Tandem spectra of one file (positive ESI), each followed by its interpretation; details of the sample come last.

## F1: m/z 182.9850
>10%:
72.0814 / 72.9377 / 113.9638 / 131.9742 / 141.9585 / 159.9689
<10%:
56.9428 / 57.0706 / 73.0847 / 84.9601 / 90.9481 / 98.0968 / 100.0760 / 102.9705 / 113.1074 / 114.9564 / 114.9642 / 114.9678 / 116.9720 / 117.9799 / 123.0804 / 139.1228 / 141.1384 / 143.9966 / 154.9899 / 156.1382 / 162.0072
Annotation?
Probably not a sample metabolite as such: iron adduct ion, FeC5H7N2O2+. It comes off at 3.2 min.

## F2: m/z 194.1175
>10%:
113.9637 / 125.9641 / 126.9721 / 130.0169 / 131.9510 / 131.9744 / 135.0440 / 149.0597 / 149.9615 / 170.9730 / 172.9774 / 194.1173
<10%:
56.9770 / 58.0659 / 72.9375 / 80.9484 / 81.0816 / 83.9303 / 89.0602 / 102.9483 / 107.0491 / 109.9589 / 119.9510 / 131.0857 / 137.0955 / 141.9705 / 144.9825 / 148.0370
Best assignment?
The ion is C11H16NO2+. This scan alone may not settle the call. It comes off at 3.2 min.

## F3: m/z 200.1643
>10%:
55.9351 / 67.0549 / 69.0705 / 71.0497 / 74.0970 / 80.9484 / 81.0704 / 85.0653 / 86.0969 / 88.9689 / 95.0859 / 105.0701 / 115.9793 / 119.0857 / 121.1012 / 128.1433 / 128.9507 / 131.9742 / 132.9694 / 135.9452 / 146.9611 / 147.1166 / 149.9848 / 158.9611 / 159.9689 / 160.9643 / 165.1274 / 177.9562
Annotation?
Tentative composition C11H22NO2+. This scan alone may not settle the call. Some main peaks are unassigned, so the spectrum may be mixed. It comes off at 3.3 min.

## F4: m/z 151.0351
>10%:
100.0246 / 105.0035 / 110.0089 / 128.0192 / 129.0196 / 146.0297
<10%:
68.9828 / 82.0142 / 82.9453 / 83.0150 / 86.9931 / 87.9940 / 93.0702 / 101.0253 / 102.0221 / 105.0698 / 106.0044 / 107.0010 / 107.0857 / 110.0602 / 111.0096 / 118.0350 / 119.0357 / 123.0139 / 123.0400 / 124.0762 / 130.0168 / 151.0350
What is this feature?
Probably not a sample metabolite as such: magnesium adduct ion, MgC5H7N2O2+. It comes off at 3.4 min.

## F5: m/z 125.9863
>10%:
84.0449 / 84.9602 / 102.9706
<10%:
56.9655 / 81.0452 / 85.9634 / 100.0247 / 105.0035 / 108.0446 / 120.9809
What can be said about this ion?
Probably not a sample metabolite as such: calcium adduct ion, CaC3H4NO2+. It comes off at 3.4 min.

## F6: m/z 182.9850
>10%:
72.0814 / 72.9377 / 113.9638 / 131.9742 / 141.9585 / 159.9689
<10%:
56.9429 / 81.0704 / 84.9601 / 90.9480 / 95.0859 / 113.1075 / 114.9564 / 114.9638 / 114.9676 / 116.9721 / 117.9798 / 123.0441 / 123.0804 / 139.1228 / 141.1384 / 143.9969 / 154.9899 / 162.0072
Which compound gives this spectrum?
Likely inorganic or metal-containing ion. It comes off at 3.4 min.

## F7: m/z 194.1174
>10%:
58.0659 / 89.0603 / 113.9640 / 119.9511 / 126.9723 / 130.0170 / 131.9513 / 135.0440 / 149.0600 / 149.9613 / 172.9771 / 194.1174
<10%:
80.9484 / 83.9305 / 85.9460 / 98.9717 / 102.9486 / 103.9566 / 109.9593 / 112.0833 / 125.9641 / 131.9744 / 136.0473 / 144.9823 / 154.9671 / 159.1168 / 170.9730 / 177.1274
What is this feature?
The ion is C11H16NO2+. This scan alone may not settle the call. It comes off at 3.4 min.

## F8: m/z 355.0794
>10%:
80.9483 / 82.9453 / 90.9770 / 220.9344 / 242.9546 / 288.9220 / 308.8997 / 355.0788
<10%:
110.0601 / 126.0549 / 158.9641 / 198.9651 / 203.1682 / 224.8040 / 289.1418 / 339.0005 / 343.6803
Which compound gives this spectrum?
Fragments with one fitting formula: 126.0549 C6H8NO2+, 110.0601 C6H8NO+. No formula scored well. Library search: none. It comes off at 3.4 min.

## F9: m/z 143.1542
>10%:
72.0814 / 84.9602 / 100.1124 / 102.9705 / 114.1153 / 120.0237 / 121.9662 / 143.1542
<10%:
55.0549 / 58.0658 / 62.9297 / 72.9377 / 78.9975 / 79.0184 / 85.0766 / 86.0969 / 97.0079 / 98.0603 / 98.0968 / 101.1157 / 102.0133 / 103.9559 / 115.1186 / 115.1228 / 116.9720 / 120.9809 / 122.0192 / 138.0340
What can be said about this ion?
Likely formula C8H18N2 ([M+H]+, ion C8H19N2+). It comes off at 3.4 min.
Assigned peaks: 143.1542: precursor; 100.1124: C6H14N+; 98.0968: C6H12N+; 85.0766: C4H9N2+; 72.0814: C4H10N+

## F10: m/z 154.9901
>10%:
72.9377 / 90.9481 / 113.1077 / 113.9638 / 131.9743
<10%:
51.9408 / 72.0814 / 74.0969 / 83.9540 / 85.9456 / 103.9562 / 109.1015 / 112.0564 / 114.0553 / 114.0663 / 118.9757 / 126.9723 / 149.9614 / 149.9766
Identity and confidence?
Likely inorganic or metal-containing ion. It comes off at 3.5 min.

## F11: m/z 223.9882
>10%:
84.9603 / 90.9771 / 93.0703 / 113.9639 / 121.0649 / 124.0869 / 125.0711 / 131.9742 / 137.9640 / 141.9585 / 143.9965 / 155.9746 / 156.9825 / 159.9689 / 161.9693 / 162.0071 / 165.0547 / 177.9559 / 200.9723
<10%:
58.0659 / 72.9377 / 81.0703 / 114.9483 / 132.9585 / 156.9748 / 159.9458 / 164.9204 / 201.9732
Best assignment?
Likely inorganic or metal-containing ion. It comes off at 3.5 min.

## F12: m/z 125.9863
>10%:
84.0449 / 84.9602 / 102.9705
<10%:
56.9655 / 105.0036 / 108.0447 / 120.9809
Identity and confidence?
Probably not a sample metabolite as such: calcium adduct ion, CaC3H4NO2+. It comes off at 3.6 min.

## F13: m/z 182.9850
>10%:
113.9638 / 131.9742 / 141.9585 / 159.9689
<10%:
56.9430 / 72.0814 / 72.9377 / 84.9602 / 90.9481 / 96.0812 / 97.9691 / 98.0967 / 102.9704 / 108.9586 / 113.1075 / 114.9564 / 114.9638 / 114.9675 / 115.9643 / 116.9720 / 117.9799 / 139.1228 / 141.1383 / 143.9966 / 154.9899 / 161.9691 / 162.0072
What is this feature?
Likely inorganic or metal-containing ion. It comes off at 3.6 min.

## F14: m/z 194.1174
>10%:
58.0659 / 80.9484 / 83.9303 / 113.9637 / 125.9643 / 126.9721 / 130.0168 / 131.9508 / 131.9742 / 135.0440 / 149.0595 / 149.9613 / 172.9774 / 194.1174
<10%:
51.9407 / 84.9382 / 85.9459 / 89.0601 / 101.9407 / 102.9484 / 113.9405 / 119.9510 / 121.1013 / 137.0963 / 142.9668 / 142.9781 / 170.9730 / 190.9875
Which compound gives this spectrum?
The ion is C11H16NO2+. This scan alone may not settle the call. Some main peaks are unassigned, so the spectrum may be mixed. It comes off at 3.6 min.

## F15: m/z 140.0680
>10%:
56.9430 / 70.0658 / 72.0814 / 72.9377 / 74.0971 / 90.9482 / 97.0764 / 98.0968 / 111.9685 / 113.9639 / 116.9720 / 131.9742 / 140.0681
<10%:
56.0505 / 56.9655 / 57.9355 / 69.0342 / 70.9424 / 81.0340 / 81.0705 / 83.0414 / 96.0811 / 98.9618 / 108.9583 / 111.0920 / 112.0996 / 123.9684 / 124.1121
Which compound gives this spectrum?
No formula scored well. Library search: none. It comes off at 3.6 min.

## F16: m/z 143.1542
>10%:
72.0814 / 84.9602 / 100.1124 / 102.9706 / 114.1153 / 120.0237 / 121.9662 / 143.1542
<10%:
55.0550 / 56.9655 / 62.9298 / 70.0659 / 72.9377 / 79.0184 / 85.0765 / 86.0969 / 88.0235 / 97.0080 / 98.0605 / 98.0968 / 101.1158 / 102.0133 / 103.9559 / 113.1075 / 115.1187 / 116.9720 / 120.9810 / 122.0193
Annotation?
Likely formula C8H18N2 ([M+H]+, ion C8H19N2+). It comes off at 3.6 min.
Assigned peaks: 143.1542: precursor; 100.1124: C6H14N+; 98.0968: C6H12N+; 85.0765: C4H9N2+; 72.0814: C4H10N+; 55.0550: C4H7+

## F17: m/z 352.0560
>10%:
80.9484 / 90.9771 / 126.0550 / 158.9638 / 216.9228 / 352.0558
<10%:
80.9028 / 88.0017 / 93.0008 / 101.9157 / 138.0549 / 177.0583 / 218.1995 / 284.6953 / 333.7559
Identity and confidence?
Likely inorganic or metal-containing ion. It comes off at 3.6 min.

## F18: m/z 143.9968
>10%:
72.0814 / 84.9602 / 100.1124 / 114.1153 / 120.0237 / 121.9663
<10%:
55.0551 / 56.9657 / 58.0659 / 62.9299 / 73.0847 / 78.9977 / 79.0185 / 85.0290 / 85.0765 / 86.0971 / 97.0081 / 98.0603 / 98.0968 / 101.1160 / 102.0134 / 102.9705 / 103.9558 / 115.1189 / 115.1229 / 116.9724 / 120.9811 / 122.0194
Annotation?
No formula scored well. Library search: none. It comes off at 3.6 min.

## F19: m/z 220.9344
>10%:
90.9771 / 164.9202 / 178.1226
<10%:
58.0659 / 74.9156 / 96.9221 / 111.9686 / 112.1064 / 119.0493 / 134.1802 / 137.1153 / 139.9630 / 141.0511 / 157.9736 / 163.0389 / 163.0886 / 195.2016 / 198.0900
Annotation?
Likely inorganic or metal-containing ion. It comes off at 3.7 min.

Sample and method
Sample origin: Homo sapiens
MS platform: Q Exactive
Study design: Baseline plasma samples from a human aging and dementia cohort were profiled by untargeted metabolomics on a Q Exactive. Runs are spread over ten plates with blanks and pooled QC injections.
This injection: material: blood plasma
Project: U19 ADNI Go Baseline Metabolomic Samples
